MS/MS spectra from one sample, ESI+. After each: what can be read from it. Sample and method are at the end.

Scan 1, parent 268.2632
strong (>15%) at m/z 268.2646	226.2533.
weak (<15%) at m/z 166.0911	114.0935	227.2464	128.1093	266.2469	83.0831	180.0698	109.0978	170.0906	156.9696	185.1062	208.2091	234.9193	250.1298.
Ion formula C17H34NO+; adduct and structure open. This scan alone may not settle the call. RT 14.6 min.

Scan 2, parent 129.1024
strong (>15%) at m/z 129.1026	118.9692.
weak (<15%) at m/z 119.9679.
Ion formula probably C6H13N2O+. RT 14.6 min.

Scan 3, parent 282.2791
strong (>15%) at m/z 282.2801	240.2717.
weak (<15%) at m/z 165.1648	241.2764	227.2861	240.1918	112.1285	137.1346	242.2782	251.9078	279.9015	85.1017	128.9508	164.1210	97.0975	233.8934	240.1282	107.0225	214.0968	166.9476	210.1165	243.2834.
Ion formula probably C18H36NO+. RT 14.5 min.

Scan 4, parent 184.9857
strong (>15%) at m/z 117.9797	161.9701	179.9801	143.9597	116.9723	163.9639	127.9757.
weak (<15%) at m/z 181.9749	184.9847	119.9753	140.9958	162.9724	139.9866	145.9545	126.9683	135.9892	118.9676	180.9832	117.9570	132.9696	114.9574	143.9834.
Reads as inorganic or metal-containing ion. Confidence 0.80. RT 14.7 min.

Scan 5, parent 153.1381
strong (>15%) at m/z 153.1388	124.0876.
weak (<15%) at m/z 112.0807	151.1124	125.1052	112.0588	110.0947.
Ion formula probably C9H17N2+. This scan alone may not settle the call. RT 14.5 min.

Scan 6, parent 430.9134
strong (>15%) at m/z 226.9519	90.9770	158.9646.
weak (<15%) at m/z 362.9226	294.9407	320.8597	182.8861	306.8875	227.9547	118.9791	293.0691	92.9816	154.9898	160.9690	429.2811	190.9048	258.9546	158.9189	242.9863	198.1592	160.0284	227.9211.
Reads as inorganic or metal-containing ion. Confidence 0.80. RT 14.5 min.

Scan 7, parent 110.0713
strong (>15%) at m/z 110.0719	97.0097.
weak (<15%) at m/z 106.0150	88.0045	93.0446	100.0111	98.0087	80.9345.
C5H8N3+; most likely C5H7N3 as [M+H]+. No structure assigned. RT 14.5 min.

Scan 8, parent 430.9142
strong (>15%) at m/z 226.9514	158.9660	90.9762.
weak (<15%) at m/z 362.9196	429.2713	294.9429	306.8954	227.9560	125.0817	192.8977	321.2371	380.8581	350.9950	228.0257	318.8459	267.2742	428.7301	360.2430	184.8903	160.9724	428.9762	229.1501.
Reads as inorganic or metal-containing ion. Confidence 0.80. RT 14.5 min.

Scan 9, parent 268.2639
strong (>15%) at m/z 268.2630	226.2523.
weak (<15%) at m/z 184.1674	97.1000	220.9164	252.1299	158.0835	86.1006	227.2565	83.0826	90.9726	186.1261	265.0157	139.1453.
C17H34NO+; most likely C17H33NO as [M+H]+. No structure assigned. RT 14.6 min.

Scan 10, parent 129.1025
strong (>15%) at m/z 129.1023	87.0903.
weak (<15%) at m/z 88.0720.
Ion formula C6H13N2O+; adduct and structure open. This scan alone may not settle the call. RT 14.6 min.

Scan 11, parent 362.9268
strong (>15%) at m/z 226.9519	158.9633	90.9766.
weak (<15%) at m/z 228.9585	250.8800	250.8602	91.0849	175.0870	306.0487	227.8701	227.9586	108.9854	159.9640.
Reads as inorganic or metal-containing ion. Confidence 0.80. RT 14.6 min.

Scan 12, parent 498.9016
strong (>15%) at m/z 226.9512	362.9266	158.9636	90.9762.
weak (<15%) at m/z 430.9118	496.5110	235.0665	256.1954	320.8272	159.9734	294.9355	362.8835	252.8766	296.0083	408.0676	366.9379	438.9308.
Reads as inorganic or metal-containing ion. Confidence 0.80. RT 14.6 min.

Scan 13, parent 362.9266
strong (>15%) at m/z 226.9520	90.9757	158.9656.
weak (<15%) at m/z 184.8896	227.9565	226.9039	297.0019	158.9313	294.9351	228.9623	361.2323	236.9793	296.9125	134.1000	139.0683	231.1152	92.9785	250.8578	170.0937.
Reads as inorganic or metal-containing ion. Confidence 0.80. RT 14.6 min.

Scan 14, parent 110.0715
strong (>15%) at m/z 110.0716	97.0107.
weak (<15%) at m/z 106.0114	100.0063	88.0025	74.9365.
Ion formula probably C5H8N3+. RT 14.6 min.

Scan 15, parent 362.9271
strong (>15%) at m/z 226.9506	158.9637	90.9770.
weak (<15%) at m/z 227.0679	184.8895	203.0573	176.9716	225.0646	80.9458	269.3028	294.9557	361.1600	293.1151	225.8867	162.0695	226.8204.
Reads as inorganic or metal-containing ion. Confidence 0.80. RT 14.6 min.

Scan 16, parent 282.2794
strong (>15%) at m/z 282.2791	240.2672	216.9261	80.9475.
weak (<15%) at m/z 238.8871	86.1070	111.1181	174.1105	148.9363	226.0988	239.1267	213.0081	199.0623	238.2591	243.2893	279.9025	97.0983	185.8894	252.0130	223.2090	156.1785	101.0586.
Ion formula probably C18H36NO+. RT 14.5 min.

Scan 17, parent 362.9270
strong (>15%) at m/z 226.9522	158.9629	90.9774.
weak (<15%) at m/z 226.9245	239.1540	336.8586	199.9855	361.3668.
Reads as inorganic or metal-containing ion. Confidence 0.80. RT 14.6 min.

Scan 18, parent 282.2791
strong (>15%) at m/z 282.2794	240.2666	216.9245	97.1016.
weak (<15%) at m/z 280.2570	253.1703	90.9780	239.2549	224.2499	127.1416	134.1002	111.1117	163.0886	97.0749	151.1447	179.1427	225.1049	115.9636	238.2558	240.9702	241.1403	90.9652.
Ion formula probably C18H36NO+. RT 14.5 min.

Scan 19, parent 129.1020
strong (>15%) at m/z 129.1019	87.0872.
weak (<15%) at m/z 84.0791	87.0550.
Ion formula C6H13N2O+; adduct and structure open. This scan alone may not settle the call. RT 14.5 min.

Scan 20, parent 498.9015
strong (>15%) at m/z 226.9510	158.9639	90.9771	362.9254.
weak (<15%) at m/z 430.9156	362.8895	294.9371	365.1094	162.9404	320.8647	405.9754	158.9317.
Reads as inorganic or metal-containing ion. Confidence 0.80. RT 14.6 min.

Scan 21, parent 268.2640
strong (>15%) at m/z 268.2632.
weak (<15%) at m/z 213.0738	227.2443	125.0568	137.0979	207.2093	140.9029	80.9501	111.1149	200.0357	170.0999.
Ion formula probably C17H34NO+. This scan alone may not settle the call. RT 14.5 min.

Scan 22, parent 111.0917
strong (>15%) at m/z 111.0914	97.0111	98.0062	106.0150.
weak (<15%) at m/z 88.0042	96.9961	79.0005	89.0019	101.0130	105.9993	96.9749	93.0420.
Ion formula probably C6H11N2+. This scan alone may not settle the call. RT 14.6 min.

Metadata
Source: Citrus sinensis
MS platform: maXis 4G
Preparation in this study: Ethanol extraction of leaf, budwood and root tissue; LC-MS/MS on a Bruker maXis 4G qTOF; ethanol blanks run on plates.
Sample: genotype: rootstock Swingle; health: Survivor; disease rating: 1; strain: Hamlin scion; setting: orchard grove; extract: ethanol; material: Roots
Study: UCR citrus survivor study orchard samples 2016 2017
